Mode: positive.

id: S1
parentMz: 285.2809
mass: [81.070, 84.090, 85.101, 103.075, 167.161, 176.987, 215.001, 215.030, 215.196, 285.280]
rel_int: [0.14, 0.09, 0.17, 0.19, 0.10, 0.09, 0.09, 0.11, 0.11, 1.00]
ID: Tentative composition C18H37O2+. This scan alone may not settle the call. RT = 1.7 min

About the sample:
Organism: Homo sapiens
Instrument: maXis
Extract: 90% ethanol
Material: feces (swab extract)
Data set: AMG 500 09202016
